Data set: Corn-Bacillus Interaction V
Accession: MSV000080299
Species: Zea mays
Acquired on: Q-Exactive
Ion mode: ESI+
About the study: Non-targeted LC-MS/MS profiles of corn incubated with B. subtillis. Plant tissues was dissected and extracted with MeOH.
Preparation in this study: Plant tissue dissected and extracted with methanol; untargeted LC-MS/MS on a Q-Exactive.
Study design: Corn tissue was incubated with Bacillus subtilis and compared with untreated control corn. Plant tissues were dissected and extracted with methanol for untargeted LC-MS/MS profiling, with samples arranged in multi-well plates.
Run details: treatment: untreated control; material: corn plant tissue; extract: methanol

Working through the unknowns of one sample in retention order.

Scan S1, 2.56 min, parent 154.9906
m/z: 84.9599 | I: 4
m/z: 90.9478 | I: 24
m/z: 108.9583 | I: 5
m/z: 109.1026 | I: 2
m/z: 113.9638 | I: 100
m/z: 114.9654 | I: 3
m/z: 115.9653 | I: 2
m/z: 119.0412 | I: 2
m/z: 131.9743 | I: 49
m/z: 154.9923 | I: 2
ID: Likely inorganic or metal-containing ion. Confidence 0.80.

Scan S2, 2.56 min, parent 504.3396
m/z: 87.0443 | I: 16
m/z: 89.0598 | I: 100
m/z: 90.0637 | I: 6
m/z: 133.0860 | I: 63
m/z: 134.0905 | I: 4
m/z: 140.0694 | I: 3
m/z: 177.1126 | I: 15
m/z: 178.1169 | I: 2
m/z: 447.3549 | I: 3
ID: Tentatively CCOCCOCCOCCOCCOCCOCCOCCOCCOCCOCCO (C22H46O11, [M+NH4]+). Likely class: Organooxygen compounds. Confidence 0.62.
Assigned peaks: 177.1126 = C8H17O4+ | 133.0860 = C6H13O3+ | 89.0598 = C4H9O2+ | 87.0443 = C4H7O2+
Ranked candidates for C22H46O11 [M+NH4]+: CCOCCOCCOCCOCCOCCOCCOCCOCCOCCOCCO: 0.62 | OCCOCCOCCOCCOCCCCOCCOCCOCCOCCOCCO: 0.03 | something else: 0.35

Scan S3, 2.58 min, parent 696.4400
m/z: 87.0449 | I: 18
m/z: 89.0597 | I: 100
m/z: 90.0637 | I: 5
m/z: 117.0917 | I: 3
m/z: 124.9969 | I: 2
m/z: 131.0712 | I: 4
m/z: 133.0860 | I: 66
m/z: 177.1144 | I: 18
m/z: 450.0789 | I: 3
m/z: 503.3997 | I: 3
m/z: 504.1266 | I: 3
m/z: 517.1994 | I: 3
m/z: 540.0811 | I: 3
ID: Likely HO-PEG15-OH, OCCOCCOCCOCCOCCOCCOCCOCCOCCOCCOCCOCCOCCOCCOCCO (C30H62O16, [M+NH4]+). Likely class: Organooxygen compounds. Confidence 0.89.
Assigned peaks: 177.1144 = C11H15NO+• | 133.0860 = C6H13O3+ | 89.0597 = C4H9O2+ | 87.0449 = C4H7O2+
Ranked candidates for C30H62O16 [M+NH4]+: HO-PEG15-OH, OCCOCCOCCOCCOCCOCCOCCOCCOCCOCCOCCOCCOCCOCCOCCO: 0.89 | something else: 0.11

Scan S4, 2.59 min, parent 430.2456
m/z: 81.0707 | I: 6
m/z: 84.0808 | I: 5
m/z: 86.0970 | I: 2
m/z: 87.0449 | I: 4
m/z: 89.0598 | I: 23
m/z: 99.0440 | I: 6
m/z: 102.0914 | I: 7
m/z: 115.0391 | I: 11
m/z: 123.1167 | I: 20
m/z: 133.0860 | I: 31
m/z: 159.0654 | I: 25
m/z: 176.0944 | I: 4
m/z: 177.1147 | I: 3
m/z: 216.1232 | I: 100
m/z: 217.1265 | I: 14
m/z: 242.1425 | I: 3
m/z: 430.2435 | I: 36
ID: Tentatively COC(=O)CCC(=O)OCCN1C(C)(C)CC(OC(=O)CCC(=O)OC)CC1(C)C (C21H35NO8, [M+H]+). Confidence 0.65.
Assigned peaks: 430.2435 = C21H36NO8+ (precursor) | 216.1232 = C10H18NO4+ | 159.0654 = C7H11O4+ | 133.0860 = C6H13O3+ | 123.1167 = C9H15+ | 115.0391 = C5H7O3+ | 102.0914 = C5H12NO+ | 99.0440 = C5H7O2+ | 89.0598 = C4H9O2+ | 84.0808 = C5H10N+ | 81.0707 = C6H9+
Ranked candidates for C21H35NO8 [M+H]+: COC(=O)CCC(=O)OCCN1C(C)(C)CC(OC(=O)CCC(=O)OC)CC1(C)C: 0.65 | something else: 0.35

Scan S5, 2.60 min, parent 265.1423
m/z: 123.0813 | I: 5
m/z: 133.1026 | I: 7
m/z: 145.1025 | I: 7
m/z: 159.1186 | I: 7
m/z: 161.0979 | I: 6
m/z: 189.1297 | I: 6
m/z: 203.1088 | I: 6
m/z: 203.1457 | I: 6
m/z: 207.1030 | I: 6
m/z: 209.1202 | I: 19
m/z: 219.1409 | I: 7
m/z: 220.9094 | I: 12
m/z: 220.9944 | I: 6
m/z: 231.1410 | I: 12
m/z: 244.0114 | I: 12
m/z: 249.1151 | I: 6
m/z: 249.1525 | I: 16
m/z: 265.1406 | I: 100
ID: Low-mass fragments fit 123.0813 C8H11O+.

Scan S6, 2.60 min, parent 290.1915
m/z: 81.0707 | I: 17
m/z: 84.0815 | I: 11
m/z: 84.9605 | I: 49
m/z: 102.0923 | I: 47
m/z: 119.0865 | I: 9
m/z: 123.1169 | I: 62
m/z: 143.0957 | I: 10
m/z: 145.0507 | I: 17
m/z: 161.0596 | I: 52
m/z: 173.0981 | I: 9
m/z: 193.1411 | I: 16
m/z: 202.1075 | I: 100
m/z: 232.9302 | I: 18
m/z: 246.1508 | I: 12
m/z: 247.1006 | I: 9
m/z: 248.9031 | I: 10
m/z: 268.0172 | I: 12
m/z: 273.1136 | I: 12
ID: Low-mass fragments fit 123.1169 C9H15+, 119.0865 C9H11+, 102.0923 C5H12NO+, 84.0815 C5H10N+, 81.0707 C6H9+.

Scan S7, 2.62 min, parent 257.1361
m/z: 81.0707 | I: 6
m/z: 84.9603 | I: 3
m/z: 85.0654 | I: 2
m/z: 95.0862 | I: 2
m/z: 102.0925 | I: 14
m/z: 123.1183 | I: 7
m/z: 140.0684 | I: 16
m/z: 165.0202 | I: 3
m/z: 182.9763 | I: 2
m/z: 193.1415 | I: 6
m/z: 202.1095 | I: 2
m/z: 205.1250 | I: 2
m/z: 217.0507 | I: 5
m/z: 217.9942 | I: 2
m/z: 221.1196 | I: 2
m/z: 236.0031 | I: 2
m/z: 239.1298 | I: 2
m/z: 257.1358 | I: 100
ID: Low-mass fragments fit 95.0862 C7H11+, 85.0654 C5H9O+, 81.0707 C6H9+.

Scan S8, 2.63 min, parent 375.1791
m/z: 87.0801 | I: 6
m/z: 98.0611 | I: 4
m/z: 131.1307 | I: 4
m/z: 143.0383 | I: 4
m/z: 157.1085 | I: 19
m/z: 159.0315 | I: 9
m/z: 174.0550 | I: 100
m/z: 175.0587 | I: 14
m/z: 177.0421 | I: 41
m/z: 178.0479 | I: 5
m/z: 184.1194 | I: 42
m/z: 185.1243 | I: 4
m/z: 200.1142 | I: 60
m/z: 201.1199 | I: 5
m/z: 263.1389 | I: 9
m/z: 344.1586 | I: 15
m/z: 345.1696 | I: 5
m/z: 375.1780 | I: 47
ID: Ion formula probably C17H23N6O4+. Confidence 0.51.
Assigned peaks: 375.1780 = C17H23N6O4+ (precursor) | 344.1586 = C16H20N6O3+• | 263.1389 = C14H19N2O3+ | 200.1142 = C7H14N5O2+ | 184.1194 = C7H14N5O+ | 177.0421 = C9H7NO3+• | 174.0550 = C10H8NO2+ | 157.1085 = C6H13N4O+ | 87.0801 = C5H11O+
